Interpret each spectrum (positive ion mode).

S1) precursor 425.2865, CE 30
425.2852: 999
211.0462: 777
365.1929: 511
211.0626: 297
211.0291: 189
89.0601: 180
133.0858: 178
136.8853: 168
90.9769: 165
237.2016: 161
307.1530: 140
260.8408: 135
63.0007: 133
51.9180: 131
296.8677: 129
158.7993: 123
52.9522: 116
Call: By mass alone: 133.0858 C6H13O3+, 89.0601 C4H9O2+. Possible markers: 133.0858 (polyethylene glycol unit), 89.0601 (polyethylene glycol unit). No confident formula. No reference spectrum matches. The spectrum may be mixed. Elutes at 8.0 min.

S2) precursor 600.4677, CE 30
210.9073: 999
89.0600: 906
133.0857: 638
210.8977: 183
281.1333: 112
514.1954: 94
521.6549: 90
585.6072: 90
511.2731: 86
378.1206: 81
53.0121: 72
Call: The ion is C30H66NO10+. Likely class: Organooxygen compounds. Elutes at 8.3 min.
Annotated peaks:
89.0600: C4H9O2+
133.0857: C6H13O3+

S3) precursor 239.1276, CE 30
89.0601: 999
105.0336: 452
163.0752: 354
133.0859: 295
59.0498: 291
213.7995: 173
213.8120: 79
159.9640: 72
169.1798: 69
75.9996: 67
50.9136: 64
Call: Tentative composition C13H19O4+. This spectrum alone may not be enough to confirm it. The spectrum may be mixed. Elutes at 8.1 min.
Annotated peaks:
59.0498: C3H7O+
89.0601: C4H9O2+
105.0336: C7H5O+
133.0859: C6H13O3+
163.0752: C10H11O2+

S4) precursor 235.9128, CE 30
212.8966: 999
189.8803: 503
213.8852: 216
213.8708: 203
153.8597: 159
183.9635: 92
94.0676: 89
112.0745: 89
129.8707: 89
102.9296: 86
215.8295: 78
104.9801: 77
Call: Likely inorganic or metal-containing ion. Elutes at 8.1 min.

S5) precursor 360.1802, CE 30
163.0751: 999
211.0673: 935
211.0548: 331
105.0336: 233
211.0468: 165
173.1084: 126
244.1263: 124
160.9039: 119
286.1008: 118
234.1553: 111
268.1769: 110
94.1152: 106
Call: Tentative composition C20H26NO5+. This scan alone may not settle the call. Much of the strong signal is not assigned to this ion. Elutes at 8.1 min.

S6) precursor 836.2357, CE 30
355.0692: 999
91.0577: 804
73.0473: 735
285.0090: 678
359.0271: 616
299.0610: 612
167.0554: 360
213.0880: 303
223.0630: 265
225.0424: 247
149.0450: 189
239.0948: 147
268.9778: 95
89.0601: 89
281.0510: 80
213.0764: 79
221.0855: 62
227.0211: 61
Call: Likely siloxane background ion. Elutes at 8.3 min.

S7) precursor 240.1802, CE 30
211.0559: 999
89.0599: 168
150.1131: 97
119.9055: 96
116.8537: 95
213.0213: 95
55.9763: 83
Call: By mass alone: 150.1131 C6H16NO3+. No confident formula. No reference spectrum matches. Elutes at 8.0 min.

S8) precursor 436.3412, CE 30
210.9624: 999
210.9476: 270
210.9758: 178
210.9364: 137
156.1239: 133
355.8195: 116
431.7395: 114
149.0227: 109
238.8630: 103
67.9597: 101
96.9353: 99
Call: Tentative composition C26H46NO4+. Much of the strong signal is not assigned to this ion. Elutes at 8.2 min.

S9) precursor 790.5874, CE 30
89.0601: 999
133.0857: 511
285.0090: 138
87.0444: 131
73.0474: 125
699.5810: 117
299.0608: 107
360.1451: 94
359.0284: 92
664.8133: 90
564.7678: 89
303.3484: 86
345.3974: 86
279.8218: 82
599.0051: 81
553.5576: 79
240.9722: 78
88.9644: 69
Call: Tentative composition C39H84NO14+. This spectrum alone may not be enough to confirm it. The spectrum may be mixed. Elutes at 8.1 min.
Ranked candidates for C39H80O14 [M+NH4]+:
CCCCCCCCCCCCCOCCOCCOCCOCCOCCOCCOCCOCCOCCOCCOCCOCCOCCO, p=0.17
CC(C)CCCCCCCCCCOCCOCCOCCOCCOCCOCCOCCOCCOCCOCCOCCOCCOCCO, p=0.03
none of these, p=0.80
Annotated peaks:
87.0444: C4H7O2+
89.0601: C4H9O2+
133.0857: C6H13O3+
299.0608: C9H15O11+
553.5576: C36H73O3+

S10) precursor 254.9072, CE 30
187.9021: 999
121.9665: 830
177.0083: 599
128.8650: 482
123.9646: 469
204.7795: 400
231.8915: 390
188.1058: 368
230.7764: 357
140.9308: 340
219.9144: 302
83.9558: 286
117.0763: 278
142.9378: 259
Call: Likely inorganic or metal-containing ion. The spectrum may be mixed. Elutes at 8.3 min.

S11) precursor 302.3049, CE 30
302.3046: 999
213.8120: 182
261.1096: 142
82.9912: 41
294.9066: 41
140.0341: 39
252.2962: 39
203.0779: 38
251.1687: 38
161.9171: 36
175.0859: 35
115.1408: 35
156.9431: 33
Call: Tentative composition C18H40NO2+. Elutes at 8.0 min.

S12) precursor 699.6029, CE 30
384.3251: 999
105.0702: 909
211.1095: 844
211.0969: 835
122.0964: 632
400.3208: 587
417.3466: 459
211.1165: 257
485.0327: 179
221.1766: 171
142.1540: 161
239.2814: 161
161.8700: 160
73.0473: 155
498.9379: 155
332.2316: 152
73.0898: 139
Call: By mass alone: 122.0964 C8H12N+, 105.0702 C8H9+. No confident formula. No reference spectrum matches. Elutes at 8.1 min.

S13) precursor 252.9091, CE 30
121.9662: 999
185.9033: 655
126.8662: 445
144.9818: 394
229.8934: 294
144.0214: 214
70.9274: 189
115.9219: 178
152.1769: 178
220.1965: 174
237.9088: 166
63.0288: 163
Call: Likely inorganic or metal-containing ion. Elutes at 8.3 min.

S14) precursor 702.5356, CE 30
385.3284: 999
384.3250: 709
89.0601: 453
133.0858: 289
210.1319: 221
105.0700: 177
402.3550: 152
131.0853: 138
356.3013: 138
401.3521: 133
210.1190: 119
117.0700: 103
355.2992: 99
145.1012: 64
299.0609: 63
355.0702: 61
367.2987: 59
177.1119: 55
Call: Tentative composition C35H76NO12+. This spectrum alone may not be enough to confirm it. The spectrum may be mixed. Elutes at 8.3 min.
Ranked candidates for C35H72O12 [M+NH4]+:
CCCCCCCCCCCCCOCCOCCOCCOCCOCCOCCOCCOCCOCCOCCOCCO, p=0.24
CC(C)CCCCCCCCCCOCCOCCOCCOCCOCCOCCOCCOCCOCCOCCOCCO, p=0.04
none of these, p=0.72
Annotated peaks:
89.0601: C4H9O2+
105.0700: C8H9+
117.0700: C9H9+
131.0853: C10H11+
133.0858: C6H13O3+
145.1012: C11H13+
177.1119: C8H17O4+
355.2992: C25H39O+

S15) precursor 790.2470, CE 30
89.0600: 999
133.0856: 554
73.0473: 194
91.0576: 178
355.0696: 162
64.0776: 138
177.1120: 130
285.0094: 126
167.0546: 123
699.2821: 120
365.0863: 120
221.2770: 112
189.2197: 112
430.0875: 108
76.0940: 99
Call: By mass alone: 133.0856 C6H13O3+, 89.0600 C4H9O2+. Possible markers: 133.0856 (polyethylene glycol unit), 89.0600 (polyethylene glycol unit). No confident formula. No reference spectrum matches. Elutes at 8.0 min.

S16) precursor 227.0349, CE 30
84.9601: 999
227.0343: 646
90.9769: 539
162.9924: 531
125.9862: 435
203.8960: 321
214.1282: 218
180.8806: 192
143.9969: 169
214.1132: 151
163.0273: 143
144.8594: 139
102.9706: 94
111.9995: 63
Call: Likely inorganic or metal-containing ion. The spectrum may be mixed. Elutes at 8.3 min.

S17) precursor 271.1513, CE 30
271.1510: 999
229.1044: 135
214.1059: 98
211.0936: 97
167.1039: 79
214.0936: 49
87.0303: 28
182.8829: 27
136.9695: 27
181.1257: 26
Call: Mass differences fit C3H6 to 229.1044. No confident formula. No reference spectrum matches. Elutes at 8.1 min.

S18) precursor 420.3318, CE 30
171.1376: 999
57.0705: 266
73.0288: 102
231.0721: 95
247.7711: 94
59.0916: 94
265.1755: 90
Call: Likely Triethylene glycol bis(2-ethylhexanoate), CCCCC(CC)C(=O)OCCOCCOCCOC(=O)C(CC)CCCC (C22H42O6, [M+NH4]+). Elutes at 8.1 min.
Ranked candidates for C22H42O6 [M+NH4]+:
Triethylene glycol bis(2-ethylhexanoate), CCCCC(CC)C(=O)OCCOCCOCCOC(=O)C(CC)CCCC, p=0.84
none of these, p=0.16
Annotated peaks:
57.0705: C4H9+ (piece *CCCC)
73.0288: C3H5O2+
171.1376: C10H19O2+ (piece *CCOC(=O)C(CC)CCCC)

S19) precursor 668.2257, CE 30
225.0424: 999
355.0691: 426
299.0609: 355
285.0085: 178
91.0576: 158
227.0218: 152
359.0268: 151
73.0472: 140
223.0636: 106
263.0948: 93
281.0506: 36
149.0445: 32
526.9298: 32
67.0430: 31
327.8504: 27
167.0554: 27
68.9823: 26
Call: Likely siloxane background ion. Elutes at 8.2 min.

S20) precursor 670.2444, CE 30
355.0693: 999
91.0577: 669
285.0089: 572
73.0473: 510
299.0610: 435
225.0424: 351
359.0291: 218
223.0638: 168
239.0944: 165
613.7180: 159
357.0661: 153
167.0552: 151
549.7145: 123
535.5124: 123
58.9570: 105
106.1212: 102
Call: Likely siloxane background ion. Elutes at 8.1 min.

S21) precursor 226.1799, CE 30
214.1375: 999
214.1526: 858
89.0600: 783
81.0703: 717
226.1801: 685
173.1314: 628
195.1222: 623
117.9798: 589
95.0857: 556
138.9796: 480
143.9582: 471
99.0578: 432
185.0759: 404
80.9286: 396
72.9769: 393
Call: Tentative composition C13H24NO2+. This spectrum alone may not be enough to confirm it. Much of the strong signal is not assigned to this ion. Elutes at 8.2 min.

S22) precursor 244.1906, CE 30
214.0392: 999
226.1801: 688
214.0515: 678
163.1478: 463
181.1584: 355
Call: Tentative composition C13H26NO3+. Much of the strong signal is not assigned to this ion. Elutes at 8.1 min.

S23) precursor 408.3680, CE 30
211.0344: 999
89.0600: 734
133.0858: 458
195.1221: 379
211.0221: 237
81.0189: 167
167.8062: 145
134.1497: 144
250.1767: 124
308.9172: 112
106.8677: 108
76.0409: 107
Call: The ion is C22H50NO5+. This scan alone may not settle the call. Elutes at 8.3 min.

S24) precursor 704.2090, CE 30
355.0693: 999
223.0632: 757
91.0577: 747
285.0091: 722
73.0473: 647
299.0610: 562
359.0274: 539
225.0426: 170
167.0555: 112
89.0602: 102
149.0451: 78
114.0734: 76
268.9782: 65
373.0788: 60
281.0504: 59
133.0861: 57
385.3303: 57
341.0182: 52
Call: Likely siloxane background ion. Elutes at 8.1 min.

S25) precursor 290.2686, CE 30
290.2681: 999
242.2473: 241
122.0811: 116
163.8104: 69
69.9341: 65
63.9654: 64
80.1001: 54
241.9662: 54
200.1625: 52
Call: Tentative composition C16H36NO3+. This scan alone may not settle the call. Elutes at 8.0 min.

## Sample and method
Acquired on: Thermo Q Exactive HF-X Orbitrap
Preparation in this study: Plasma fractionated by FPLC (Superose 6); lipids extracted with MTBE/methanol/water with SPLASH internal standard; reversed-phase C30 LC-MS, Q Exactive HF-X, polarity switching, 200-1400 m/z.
Sample metadata: method: reversed phase C30, polarity switching; run type: pooled QC; material: Blood (plasma); sample source: Plasma VLDL Fraction; chromatography: Reversed phase; Thermo Accucore C30 (150 x 2.1 mm, 2.6 µm)
Study: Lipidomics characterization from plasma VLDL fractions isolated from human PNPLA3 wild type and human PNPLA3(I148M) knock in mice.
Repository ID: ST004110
